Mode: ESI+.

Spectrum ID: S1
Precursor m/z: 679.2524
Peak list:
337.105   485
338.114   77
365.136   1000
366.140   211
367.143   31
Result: Formula candidates: C33H43O15+ 0.08. RT = 8.9 min

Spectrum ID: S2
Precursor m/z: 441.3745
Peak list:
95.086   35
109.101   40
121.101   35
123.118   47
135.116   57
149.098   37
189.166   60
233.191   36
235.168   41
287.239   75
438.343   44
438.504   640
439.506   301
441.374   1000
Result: The ion is C30H49O2+. RT = 8.9 min

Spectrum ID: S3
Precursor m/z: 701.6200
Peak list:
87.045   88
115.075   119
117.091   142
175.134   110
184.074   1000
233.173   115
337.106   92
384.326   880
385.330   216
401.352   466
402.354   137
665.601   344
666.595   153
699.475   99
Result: Neutral losses: 2 H2O to 665.601. Fragments with one fitting formula: 87.045 C4H7O2+. RT = 9.1 min

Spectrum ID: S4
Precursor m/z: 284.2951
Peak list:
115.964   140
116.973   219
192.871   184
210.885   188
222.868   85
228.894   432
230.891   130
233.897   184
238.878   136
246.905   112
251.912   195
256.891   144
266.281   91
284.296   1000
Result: The ion is C18H38NO+. A better scan would help confirm this. Much of the strong signal is not assigned to this ion. RT = 9.2 min

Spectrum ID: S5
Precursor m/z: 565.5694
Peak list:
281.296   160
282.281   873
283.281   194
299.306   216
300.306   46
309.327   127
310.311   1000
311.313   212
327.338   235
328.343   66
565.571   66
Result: [M+H]+ of C36H72N2O2; probably N-[2-(hexadecanoylamino)ethyl]octadecanamide, CCCCCCCCCCCCCCCCCC(=O)NCCNC(=O)CCCCCCCCCCCCCCC or a near isomer. Class: Fatty Acyls. RT = 9.3 min.
Candidates for C36H72N2O2 [M+H]+, with the chance of each: N-[2-(hexadecanoylamino)ethyl]octadecanamide, CCCCCCCCCCCCCCCCCC(=O)NCCNC(=O)CCCCCCCCCCCCCCC 0.73; not listed 0.27
Fragment ions: 565.571 C36H73N2O2+ (precursor); 327.338 C20H43N2O+; 310.311 C20H40NO+; 309.327 C20H41N2+; 299.306 C18H39N2O+; 282.281 C18H36NO+; 281.296 C18H37N2+

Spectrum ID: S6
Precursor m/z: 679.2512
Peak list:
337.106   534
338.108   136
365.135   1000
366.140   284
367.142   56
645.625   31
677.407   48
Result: Formula candidates: C40H39O10+ 0.14. RT = 9.4 min

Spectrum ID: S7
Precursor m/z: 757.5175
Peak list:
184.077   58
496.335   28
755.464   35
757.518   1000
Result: Best ion formula, uncertain: C42H75N2NaO6P+. Another ion of the same compound would help confirm this. RT = 9.4 min.
Fragment ions: 184.077 C12H10NO+

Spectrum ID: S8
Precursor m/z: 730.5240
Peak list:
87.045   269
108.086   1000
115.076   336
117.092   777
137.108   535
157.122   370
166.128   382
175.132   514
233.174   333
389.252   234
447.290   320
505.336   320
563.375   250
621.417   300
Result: Fragments with one fitting formula: 87.045 C4H7O2+. RT = 9.8 min

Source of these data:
Instrument: maXis
Study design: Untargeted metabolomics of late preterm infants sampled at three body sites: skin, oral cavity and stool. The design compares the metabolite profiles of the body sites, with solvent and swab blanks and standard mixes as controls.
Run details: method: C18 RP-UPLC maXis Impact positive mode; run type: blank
